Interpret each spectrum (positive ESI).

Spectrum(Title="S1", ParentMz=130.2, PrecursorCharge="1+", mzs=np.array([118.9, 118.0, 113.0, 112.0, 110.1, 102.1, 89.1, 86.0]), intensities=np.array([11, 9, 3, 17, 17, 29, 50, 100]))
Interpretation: Ion formula probably C8H20N+. Elutes at 19.1 min. Energy setting: 35.

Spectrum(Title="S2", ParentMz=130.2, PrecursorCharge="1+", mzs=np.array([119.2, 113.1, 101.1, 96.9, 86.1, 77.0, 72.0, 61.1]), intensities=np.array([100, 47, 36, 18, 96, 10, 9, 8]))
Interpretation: Ion formula probably C8H20N+. Elutes at 18.9 min. Energy setting: 35.

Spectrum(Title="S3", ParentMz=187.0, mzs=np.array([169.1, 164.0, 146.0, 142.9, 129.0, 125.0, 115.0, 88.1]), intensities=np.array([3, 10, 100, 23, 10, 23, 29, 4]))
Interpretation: Reads as inorganic or metal-containing ion. This scan alone may not settle the call. Elutes at 19.5 min. Energy setting: 35.

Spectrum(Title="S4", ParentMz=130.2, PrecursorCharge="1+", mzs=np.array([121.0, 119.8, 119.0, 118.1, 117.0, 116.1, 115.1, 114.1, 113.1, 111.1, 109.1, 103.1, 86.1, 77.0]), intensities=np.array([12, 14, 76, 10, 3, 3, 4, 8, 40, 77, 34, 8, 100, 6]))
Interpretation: Ion formula probably C8H20N+. This scan alone may not settle the call. Elutes at 18.9 min. Energy setting: 35.

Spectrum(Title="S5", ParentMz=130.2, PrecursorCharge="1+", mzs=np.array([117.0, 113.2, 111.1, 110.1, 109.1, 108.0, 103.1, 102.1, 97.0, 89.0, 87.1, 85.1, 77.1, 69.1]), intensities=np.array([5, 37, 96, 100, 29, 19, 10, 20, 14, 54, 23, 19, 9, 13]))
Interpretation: Ion formula probably C8H20N+. Elutes at 19.0 min. Energy setting: 35.

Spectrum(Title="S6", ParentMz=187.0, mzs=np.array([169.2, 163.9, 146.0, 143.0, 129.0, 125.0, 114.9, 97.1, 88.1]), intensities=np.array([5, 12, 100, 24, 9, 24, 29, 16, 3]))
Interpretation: Reads as inorganic or metal-containing ion. This scan alone may not settle the call. Elutes at 19.5 min. Energy setting: 35.

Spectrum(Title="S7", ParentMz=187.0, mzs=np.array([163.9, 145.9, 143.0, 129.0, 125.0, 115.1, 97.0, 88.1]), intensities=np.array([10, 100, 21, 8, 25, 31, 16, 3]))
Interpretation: Reads as inorganic or metal-containing ion. This scan alone may not settle the call. Elutes at 19.0 min. Energy setting: 35.

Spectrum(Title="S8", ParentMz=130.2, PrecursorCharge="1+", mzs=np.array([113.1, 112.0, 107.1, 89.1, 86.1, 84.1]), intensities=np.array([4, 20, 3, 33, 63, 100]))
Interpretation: Ion formula probably C8H20N+. Elutes at 18.8 min. Energy setting: 35.

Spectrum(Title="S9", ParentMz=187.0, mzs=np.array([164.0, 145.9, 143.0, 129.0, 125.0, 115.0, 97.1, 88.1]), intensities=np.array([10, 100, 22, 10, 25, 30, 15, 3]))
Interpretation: Reads as inorganic or metal-containing ion. This scan alone may not settle the call. Elutes at 19.4 min. Energy setting: 35.

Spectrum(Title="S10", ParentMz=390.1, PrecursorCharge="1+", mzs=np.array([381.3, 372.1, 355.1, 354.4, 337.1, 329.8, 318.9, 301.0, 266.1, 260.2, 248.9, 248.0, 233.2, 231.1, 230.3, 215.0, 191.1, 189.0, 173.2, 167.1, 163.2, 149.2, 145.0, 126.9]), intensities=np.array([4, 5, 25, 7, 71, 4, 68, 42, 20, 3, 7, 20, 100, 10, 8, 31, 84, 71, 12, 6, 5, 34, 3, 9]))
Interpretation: Ion formula probably C16H24NO10+. This spectrum alone may not be enough to confirm it. Elutes at 18.4 min. Energy setting: 35.

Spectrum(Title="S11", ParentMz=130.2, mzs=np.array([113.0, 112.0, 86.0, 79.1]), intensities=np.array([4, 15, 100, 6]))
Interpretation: Ion formula probably C8H20N+. Elutes at 18.8 min. Energy setting: 35.

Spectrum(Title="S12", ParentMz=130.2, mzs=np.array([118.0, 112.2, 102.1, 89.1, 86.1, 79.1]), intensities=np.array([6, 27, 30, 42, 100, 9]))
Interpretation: Ion formula probably C8H20N+. Elutes at 19.0 min. Energy setting: 35.

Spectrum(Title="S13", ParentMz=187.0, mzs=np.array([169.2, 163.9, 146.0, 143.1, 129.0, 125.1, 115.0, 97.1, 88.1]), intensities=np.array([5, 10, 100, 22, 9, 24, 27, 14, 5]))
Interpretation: Reads as inorganic or metal-containing ion. This scan alone may not settle the call. Elutes at 19.1 min. Energy setting: 35.

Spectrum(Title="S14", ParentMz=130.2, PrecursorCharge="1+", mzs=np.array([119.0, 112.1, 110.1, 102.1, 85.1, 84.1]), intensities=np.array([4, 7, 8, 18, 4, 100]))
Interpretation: Ion formula probably C8H20N+. Elutes at 19.1 min. Energy setting: 35.

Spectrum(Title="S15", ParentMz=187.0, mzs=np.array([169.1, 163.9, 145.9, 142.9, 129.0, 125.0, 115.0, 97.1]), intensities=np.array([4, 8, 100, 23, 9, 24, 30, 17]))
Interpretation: Reads as inorganic or metal-containing ion. This scan alone may not settle the call. Elutes at 18.9 min. Energy setting: 35.

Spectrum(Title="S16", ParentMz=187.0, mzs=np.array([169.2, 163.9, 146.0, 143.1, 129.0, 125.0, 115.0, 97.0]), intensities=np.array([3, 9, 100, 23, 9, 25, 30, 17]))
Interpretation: Reads as inorganic or metal-containing ion. This scan alone may not settle the call. Elutes at 19.5 min. Energy setting: 35.

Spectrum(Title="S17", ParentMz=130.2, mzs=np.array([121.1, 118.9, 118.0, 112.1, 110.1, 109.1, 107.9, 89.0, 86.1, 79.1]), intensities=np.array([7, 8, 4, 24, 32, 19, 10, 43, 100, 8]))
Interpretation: Ion formula probably C8H20N+. Elutes at 19.3 min. Energy setting: 35.

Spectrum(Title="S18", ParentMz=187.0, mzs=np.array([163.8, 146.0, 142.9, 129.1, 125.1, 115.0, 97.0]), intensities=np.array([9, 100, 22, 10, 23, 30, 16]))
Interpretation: Reads as inorganic or metal-containing ion. This scan alone may not settle the call. Elutes at 19.0 min. Energy setting: 35.

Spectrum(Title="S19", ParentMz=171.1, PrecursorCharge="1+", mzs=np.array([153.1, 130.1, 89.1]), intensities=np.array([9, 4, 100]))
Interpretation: Ion formula probably C9H19N2O+. Elutes at 19.3 min. Energy setting: 35.

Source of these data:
Listed for the study as a whole: Physcomitrium patens, blank sample
Instrument: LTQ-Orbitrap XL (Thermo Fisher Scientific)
This injection: tissue: gametophore; treatment: 18O treatment; organism: Physcomitrium patens; strain: Gransden
Study: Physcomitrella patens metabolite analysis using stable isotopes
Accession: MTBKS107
